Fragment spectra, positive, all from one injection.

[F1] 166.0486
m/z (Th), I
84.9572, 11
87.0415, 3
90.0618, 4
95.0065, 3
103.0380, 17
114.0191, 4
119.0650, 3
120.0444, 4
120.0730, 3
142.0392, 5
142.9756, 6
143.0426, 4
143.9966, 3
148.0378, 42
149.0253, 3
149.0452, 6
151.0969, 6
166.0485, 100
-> Likely formula C8H7NO3 ([M+H]+, ion C8H8NO3+). (p = 0.78). tR 0.5 min.
Annotated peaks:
  114.0191 C4H4NO3+ loss of C4H4
  120.0444 C7H6NO+ loss of CH2O2
  148.0378 C8H6NO2+ loss of H2O
  166.0485 C8H8NO3+ (precursor)

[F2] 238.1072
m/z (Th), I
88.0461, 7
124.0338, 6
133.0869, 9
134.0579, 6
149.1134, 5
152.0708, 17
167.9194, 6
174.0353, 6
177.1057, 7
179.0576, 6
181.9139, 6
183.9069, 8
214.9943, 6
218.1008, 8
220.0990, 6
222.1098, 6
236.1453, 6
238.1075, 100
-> Likely formula C12H15NO4 ([M+H]+, ion C12H16NO4+). tR 0.6 min.

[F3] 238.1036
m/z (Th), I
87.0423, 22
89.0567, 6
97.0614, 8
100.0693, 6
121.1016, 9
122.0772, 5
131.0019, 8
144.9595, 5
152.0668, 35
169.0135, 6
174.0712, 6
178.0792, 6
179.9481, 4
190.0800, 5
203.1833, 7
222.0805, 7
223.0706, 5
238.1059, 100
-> By mass alone: 87.0423 C4H7O2+. tR 0.6 min.

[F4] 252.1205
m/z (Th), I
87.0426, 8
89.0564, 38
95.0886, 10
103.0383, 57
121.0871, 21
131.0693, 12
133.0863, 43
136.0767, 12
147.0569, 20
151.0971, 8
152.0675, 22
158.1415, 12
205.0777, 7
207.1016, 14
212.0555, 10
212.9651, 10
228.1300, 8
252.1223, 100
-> Tentative composition C13H18NO4+. This scan alone may not settle the call. tR 1.9 min.

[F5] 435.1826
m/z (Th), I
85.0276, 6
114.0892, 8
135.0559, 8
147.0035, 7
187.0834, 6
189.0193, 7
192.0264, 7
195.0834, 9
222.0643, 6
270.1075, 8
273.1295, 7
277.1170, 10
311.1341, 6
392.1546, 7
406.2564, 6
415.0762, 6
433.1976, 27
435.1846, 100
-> Losses from the precursor: C6H10O5 to 273.1295. By mass alone: 85.0276 C4H5O2+. tR 2.5 min.

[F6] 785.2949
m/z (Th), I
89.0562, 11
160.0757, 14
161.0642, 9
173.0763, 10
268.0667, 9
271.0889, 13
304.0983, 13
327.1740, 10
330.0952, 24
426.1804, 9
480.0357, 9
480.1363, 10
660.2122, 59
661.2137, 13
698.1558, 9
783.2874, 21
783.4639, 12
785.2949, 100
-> Unknown. tR 4.5 min.

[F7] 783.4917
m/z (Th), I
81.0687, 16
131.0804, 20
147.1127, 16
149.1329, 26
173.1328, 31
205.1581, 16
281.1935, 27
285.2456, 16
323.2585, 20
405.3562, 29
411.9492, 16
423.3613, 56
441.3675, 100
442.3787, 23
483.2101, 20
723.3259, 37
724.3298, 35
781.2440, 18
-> Tentative composition C42H71O13+. tR 5.4 min.

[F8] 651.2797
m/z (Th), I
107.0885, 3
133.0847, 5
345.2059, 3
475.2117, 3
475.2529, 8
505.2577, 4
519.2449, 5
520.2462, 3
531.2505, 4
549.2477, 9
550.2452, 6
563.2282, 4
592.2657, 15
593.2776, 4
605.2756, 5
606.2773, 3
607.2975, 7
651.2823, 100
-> Tentative composition C37H39N4O7+. (p = 0.67). tR 5.8 min.
Annotated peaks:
  519.2449 C30H35N2O6+
  520.2462 C34H34NO4+
  549.2477 C33H33N4O4+
  563.2282 C33H31N4O5+ loss of C4H8O2
  605.2756 C36H37N4O5+ loss of CH2O2
  651.2823 C37H39N4O7+ (precursor)

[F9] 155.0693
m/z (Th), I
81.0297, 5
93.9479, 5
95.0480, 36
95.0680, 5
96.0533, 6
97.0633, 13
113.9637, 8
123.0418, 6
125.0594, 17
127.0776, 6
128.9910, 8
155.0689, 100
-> Tentative composition C8H11O3+. This scan alone may not settle the call. (p = 0.90). tR 5.8 min.
Possible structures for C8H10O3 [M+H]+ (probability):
  5-methoxy-6-methyl-4H-pyran-3-carbaldehyde, COC1=C(C)OC=C(C=O)C1 12%
  3-methoxy-2-methyl-4H-pyran-4-carbaldehyde, COC1=C(C)OC=CC1C=O 10%
  (2,4,5-trimethylfuran-3-yl) formate, Cc1oc(C)c(OC=O)c1C 3%
  something else 75%
Annotated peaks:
  95.0480 C6H7O+ loss of C2H4O2
  97.0633 C6H9O+ loss of C2H2O2
  125.0594 C7H9O2+ loss of CH2O
  155.0689 C8H11O3+ (precursor)

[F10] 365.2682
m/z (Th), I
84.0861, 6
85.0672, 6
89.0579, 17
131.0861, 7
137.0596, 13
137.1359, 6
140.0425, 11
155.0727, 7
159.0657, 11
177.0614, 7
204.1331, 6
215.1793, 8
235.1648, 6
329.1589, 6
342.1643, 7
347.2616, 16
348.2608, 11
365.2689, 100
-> Tentative composition C22H37O4+. tR 6.0 min.

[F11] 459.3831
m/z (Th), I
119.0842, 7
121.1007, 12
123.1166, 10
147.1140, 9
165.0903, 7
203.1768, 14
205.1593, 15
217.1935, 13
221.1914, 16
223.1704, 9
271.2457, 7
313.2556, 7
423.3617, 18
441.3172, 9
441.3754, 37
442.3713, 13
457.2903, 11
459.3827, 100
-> The ion is C30H51O3+. tR 6.5 min.

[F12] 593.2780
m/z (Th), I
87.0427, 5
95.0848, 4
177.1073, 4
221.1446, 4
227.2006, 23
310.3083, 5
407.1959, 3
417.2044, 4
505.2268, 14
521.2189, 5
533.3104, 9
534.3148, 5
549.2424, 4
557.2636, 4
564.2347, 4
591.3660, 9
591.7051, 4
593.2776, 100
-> By mass alone: 95.0848 C7H11+, 87.0427 C4H7O2+. tR 6.8 min.

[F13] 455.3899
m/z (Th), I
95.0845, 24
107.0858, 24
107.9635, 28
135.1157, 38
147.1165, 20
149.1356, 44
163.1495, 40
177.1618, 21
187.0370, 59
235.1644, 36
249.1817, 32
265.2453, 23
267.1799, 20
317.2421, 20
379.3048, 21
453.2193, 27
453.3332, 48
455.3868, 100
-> By mass alone: 147.1165 C11H15+, 135.1157 C10H15+, 107.0858 C8H11+. tR 9.1 min.

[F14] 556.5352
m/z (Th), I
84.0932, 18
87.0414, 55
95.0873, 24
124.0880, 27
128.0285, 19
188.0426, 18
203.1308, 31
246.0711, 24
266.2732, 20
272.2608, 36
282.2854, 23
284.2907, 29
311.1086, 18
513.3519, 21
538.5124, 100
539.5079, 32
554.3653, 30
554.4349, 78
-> Losses from the precursor: NH3 to 539.5079. tR 9.8 min.

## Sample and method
Source: Homo sapiens
MS platform: maXis impact HD
This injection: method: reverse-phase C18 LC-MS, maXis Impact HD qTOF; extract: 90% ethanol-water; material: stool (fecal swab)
Title: American Gut Phase 1 - Metabolomics
Tags: human, stool, fecal, metabolome
